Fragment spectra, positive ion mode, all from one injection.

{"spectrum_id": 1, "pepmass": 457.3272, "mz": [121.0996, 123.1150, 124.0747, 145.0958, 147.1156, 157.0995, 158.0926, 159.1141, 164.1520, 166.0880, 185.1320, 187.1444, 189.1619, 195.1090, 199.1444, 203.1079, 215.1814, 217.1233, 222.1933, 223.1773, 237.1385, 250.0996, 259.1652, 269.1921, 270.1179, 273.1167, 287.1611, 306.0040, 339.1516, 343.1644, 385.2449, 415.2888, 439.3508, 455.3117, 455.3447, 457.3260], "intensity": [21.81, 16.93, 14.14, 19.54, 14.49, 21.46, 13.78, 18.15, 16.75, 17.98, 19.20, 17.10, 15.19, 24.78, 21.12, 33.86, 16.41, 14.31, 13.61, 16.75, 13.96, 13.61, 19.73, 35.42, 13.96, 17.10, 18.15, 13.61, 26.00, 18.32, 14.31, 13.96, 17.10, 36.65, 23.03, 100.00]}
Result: Ion formula C27H46NaO4+; adduct and structure open. Another ion of the same compound would help confirm this. RT 7.9 min.

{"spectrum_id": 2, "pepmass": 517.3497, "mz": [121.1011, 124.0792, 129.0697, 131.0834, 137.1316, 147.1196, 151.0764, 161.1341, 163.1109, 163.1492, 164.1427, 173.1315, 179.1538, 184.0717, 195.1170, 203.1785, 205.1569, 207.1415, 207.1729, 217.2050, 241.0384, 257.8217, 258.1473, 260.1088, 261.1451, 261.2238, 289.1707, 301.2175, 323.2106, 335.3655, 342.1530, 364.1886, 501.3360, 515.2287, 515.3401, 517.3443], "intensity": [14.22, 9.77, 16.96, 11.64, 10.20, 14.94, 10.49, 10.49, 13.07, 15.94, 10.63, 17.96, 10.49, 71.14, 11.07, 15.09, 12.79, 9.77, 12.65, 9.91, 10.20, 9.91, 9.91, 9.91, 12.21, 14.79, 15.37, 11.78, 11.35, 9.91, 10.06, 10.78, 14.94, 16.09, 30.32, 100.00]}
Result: Fragments with one fitting formula: 173.1315 C13H17+, 164.1427 C11H18N+, 137.1316 C10H17+, 129.0697 C10H9+, 121.1011 C9H13+. RT 8.7 min.

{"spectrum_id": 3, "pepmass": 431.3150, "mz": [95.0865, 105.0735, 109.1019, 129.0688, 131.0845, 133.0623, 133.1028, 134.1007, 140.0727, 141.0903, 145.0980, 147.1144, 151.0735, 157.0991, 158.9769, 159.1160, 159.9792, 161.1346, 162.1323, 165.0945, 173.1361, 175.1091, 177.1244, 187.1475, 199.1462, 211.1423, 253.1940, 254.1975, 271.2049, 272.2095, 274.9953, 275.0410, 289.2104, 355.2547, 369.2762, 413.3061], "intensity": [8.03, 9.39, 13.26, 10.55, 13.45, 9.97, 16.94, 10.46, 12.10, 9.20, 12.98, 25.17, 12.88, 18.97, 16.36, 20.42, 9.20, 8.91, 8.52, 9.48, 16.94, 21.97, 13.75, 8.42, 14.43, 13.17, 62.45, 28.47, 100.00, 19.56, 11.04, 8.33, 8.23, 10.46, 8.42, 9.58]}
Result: Ion formula C27H43O4+; adduct and structure open. Some main peaks are unassigned, so the spectrum may be mixed. RT 8.9 min.

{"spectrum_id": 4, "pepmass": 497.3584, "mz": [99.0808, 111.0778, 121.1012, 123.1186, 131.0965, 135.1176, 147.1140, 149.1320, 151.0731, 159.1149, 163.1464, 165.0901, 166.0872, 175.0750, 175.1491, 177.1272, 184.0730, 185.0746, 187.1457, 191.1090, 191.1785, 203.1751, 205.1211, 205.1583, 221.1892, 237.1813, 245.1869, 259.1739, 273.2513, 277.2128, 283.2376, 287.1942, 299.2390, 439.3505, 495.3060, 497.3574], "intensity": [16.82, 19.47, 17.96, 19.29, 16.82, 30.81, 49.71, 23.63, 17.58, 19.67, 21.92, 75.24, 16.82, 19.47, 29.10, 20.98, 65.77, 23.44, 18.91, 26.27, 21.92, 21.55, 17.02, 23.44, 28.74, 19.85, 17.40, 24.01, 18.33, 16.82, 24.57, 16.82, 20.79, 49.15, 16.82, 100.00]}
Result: Fragments with one fitting formula: 149.1320 C11H17+, 121.1012 C9H13+, 99.0808 C6H11O+. RT 9.0 min.

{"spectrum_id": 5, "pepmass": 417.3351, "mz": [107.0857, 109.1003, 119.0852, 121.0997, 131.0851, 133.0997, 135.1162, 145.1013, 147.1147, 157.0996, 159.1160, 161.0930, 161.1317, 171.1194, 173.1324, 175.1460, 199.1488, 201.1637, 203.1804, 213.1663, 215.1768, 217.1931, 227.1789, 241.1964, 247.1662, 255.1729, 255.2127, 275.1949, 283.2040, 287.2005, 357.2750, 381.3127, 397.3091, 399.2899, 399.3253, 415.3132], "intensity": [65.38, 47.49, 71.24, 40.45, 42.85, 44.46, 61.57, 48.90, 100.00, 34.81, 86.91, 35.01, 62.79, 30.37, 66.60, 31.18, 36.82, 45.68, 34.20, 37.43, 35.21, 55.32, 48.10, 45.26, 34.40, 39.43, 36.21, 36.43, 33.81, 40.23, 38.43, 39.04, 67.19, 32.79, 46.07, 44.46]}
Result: Ion formula C27H45O3+; adduct and structure open. Class: Steroids and steroid derivatives. Confidence 0.99. RT 7.5 min.
Assigned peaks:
- 107.0857 = C8H11+
- 109.1003 = C8H13+
- 119.0852 = C9H11+
- 121.0997 = C9H13+
- 131.0851 = C10H11+
- 133.0997 = C10H13+
- 135.1162 = C10H15+
- 145.1013 = C11H13+
- 157.0996 = C12H13+
- 159.1160 = C12H15+
- 161.1317 = C12H17+
- 173.1324 = C13H17+
- 199.1488 = C15H19+
- 201.1637 = C15H21+
- 217.1931 = C16H25+
- 227.1789 = C17H23+
- 287.2005 = C19H27O2+
- 381.3127 = C27H41O+ (2 H2O lost)
- 399.3253 = C27H43O2+ (H2O lost)
Chance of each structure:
- 7beta-isopropylchenodeoxycholic acid, CC(CCC(=O)O)C1CCC2C3C(CCC12C)C1(C)CCC(O)CC1CC3(O)C(C)C as [M+H-H2O]+: 9%
- C=CCOC(=O)CCC(C)C1CCC2C3CCC4CC(O)CCC4(C)C3CCC12C as [M+H]+: 5%
- none of these: 86%

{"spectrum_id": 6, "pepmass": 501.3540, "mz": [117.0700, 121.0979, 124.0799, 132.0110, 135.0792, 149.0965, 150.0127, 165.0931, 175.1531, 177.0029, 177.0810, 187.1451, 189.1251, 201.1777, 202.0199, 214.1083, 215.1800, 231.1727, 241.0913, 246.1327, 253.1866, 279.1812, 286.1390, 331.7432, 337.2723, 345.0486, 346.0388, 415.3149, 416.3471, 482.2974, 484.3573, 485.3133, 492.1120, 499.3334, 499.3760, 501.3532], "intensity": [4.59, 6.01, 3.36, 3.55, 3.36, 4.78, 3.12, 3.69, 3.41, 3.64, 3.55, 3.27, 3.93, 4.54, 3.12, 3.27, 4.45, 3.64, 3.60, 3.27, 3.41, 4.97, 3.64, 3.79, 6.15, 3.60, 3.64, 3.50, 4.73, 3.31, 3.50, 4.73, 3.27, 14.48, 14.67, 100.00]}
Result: Fragments with one fitting formula: 149.0965 C10H13O+, 117.0700 C9H9+. RT 9.3 min.

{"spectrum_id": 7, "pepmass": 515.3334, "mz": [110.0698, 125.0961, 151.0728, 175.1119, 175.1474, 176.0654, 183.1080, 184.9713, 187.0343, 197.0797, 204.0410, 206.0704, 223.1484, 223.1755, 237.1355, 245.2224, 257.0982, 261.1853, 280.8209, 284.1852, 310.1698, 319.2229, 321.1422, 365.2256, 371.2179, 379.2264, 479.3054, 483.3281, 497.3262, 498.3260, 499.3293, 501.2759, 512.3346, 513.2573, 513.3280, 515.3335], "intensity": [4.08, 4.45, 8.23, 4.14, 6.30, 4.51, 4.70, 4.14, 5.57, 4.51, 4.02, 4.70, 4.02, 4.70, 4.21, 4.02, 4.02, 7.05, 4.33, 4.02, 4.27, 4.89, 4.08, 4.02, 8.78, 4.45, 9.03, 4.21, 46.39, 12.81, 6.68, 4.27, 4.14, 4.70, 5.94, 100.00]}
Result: Best ion formula, uncertain: C29H48NaO6+. RT 9.3 min.

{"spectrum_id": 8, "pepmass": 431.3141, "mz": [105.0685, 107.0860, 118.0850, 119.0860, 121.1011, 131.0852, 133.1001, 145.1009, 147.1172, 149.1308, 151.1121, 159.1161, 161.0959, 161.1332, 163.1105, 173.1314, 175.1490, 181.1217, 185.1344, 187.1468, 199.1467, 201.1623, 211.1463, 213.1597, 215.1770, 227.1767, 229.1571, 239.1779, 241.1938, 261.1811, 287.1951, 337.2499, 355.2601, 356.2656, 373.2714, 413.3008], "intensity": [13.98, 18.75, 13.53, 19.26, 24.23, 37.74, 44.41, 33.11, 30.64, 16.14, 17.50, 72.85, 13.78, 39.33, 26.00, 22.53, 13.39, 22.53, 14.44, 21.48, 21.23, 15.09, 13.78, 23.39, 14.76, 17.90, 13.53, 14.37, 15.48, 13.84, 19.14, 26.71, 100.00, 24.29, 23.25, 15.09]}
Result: Best ion formula, uncertain: C27H43O4+. Class: Steroids and steroid derivatives. Confidence 0.73. RT 7.7 min.
Assigned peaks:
- 105.0685 = C8H9+
- 107.0860 = C8H11+
- 119.0860 = C9H11+
- 121.1011 = C9H13+
- 131.0852 = C10H11+
- 133.1001 = C10H13+
- 145.1009 = C11H13+
- 147.1172 = C11H15+
- 151.1121 = C10H15O+
- 159.1161 = C12H15+
- 161.0959 = C11H13O+
- 163.1105 = C11H15O+
- 173.1314 = C13H17+
- 181.1217 = C11H17O2+
- 187.1468 = C14H19+
- 199.1467 = C15H19+
- 201.1623 = C15H21+
- 211.1463 = C16H19+
- 229.1571 = C16H21O+
- 239.1779 = C18H23+
- 241.1938 = C18H25+
- 337.2499 = C24H33O+ (C3H10O3 lost)
- 355.2601 = C24H35O2+ (C3H8O2 lost)
- 373.2714 = C24H37O3+ (C3H6O lost)
- 413.3008 = C27H41O3+ (H2O lost)
Chance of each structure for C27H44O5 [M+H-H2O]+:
- CC(CCC(=O)OCCCO)C1CCC2C3C(O)CC4CC(=O)CCC4(C)C3CCC12C: 4%
- CC(CCC(=O)OCCCO)C1CCC2C3CC(=O)C4CC(O)CCC4(C)C3CCC12C: 4%
- CC(CC(=O)OCC=CCO)C1CCC2C3C(O)CC4CC(O)CCC4(C)C3CCC12C: 3%
- none of these: 89%

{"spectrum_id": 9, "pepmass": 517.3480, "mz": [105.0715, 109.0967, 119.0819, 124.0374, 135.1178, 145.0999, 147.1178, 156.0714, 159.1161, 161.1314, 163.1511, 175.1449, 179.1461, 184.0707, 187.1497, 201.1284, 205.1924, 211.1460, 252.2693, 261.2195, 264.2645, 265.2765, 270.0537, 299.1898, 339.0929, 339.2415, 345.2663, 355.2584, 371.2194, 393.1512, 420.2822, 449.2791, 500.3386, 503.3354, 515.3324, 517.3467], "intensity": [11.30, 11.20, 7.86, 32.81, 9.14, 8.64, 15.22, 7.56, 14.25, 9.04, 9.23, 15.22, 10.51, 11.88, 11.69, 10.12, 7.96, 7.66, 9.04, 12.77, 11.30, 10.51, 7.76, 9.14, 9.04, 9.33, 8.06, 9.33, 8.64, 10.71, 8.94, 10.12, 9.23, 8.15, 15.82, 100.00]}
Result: Fragments with one fitting formula: 161.1314 C12H17+, 159.1161 C12H15+. RT 8.3 min.

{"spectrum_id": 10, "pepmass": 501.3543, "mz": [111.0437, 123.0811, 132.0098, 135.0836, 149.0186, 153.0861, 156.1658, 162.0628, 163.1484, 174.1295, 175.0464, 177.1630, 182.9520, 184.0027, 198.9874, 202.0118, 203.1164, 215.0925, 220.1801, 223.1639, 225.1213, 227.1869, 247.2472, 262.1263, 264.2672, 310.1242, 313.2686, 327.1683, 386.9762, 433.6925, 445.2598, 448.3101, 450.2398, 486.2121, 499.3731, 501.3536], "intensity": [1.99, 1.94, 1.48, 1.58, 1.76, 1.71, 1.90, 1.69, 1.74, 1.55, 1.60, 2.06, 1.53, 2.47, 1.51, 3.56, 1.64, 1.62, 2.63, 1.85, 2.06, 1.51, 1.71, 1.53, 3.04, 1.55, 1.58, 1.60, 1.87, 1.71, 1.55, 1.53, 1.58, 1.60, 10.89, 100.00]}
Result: Fragments with one fitting formula: 163.1484 C12H19+, 123.0811 C8H11O+. RT 9.3 min.

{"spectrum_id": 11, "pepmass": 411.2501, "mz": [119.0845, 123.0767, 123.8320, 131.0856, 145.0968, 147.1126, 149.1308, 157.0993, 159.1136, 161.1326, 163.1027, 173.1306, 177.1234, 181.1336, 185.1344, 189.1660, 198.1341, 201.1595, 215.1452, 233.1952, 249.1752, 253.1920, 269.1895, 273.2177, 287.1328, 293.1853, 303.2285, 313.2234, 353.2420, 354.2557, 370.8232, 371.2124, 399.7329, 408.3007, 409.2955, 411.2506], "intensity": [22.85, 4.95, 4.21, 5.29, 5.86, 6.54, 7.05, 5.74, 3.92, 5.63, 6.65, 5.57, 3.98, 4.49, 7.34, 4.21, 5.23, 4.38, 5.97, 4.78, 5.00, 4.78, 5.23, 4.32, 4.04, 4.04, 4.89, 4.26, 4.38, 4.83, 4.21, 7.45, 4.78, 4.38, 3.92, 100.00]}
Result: Best ion formula, uncertain: C24H36NaO4+. RT 8.0 min.

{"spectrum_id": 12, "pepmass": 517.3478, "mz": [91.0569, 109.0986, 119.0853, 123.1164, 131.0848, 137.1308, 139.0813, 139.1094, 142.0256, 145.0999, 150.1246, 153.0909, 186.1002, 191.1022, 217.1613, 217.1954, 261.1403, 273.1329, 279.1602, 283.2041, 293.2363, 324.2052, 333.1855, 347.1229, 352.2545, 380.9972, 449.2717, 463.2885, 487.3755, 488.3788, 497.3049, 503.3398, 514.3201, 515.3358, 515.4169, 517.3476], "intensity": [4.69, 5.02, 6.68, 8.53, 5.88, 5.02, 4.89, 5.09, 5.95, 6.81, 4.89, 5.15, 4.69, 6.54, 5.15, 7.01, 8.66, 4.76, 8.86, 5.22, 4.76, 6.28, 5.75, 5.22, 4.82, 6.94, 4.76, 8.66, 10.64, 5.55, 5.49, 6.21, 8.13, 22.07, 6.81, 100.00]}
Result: Fragments with one fitting formula: 131.0848 C10H11+, 123.1164 C9H15+, 119.0853 C9H11+. RT 8.2 min.

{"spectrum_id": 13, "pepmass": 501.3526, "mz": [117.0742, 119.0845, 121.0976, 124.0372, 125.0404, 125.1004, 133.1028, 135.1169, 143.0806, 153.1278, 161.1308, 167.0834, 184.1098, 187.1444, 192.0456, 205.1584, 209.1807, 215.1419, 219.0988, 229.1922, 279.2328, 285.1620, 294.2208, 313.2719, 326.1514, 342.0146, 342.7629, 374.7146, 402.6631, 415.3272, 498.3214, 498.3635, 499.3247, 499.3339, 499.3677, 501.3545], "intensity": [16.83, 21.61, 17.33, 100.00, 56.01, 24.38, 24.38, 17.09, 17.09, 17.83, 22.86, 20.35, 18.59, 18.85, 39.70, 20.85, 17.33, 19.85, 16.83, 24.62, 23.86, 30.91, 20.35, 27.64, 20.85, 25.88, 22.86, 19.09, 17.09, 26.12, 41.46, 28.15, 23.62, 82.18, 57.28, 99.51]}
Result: Fragments with one fitting formula: 153.1278 C10H17O+, 143.0806 C6H11N2O2+, 135.1169 C10H15+. RT 9.1 min.

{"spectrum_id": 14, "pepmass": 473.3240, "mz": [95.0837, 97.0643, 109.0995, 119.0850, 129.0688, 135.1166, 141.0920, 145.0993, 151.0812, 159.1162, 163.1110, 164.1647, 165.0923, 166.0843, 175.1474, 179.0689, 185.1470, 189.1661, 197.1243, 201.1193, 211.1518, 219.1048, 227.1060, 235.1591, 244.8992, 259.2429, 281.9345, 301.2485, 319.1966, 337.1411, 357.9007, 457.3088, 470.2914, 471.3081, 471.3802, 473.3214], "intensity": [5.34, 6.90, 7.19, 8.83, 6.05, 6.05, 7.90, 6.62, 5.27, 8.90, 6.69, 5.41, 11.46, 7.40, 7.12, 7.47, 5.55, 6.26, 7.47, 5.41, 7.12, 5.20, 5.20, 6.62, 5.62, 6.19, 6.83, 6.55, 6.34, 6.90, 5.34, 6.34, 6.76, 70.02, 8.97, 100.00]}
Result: Best ion formula, uncertain: C27H46NaO5+. Another ion of the same compound would help confirm this. RT 8.5 min.

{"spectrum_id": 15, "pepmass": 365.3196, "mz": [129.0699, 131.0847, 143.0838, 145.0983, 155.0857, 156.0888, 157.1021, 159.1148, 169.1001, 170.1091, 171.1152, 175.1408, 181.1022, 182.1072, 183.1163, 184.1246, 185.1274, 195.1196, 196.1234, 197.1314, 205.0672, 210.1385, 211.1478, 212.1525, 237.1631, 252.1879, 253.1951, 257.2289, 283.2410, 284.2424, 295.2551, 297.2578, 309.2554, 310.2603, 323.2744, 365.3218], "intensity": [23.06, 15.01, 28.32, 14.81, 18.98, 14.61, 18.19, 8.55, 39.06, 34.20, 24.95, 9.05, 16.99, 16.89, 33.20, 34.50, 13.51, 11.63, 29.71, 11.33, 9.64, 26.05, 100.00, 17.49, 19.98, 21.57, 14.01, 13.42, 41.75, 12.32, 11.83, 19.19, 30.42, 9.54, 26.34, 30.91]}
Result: Best ion formula, uncertain: C27H41+. Confidence 0.75. RT 9.4 min.
Assigned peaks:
- 129.0699 = C10H9+
- 131.0847 = C10H11+
- 155.0857 = C12H11+
- 169.1001 = C13H13+
- 170.1091 = C13H14+•
- 171.1152 = C13H15+
- 182.1072 = C14H14+•
- 183.1163 = C14H15+
- 184.1246 = C14H16+•
- 196.1234 = C15H16+•
- 197.1314 = C15H17+
- 210.1385 = C16H18+•
- 211.1478 = C16H19+
- 237.1631 = C18H21+
- 252.1879 = C19H24+•
- 253.1951 = C19H25+
- 283.2410 = C21H31+ (C6H10 lost)
- 297.2578 = C22H33+ (C5H8 lost)
- 309.2554 = C23H33+ (C4H8 lost)
- 323.2744 = C24H35+ (C3H6 lost)
- 365.3218 = precursor
Chance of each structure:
- Cc1cc2c(c3c1C(C(C)CCCC(C)C)CC3)CCC1CC(O)CCC21C as [M+H-H2O]+: 9%
- Cc1c2c(cc3c1CCC1(C)C3CCC1C(C)CCCC(C)C)C=CCC2 as [M+H]+: 5%
- none of these: 86%

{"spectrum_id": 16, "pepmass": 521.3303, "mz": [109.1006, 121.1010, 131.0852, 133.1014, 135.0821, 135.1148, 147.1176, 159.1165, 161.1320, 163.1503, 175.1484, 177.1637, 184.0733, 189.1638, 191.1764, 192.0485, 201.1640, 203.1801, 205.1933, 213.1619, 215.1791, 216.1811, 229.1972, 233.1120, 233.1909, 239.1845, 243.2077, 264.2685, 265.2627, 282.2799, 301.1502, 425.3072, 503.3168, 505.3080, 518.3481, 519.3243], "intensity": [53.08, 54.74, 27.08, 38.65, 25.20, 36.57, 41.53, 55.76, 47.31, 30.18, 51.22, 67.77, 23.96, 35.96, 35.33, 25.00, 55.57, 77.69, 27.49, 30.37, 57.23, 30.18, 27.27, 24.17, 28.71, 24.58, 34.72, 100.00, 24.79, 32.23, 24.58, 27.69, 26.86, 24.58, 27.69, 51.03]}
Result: Precursor loses H2O to 503.3168. Fragments with one fitting formula: 161.1320 C12H17+, 159.1165 C12H15+, 133.1014 C10H13+, 131.0852 C10H11+, 121.1010 C9H13+, 109.1006 C8H13+. RT 8.4 min.

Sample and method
Organisms in the study include: Homo sapiens, Rattus norvegicus
Instrument: maXis
Preparation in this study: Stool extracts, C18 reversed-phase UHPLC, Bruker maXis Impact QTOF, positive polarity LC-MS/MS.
Material: stool
Method: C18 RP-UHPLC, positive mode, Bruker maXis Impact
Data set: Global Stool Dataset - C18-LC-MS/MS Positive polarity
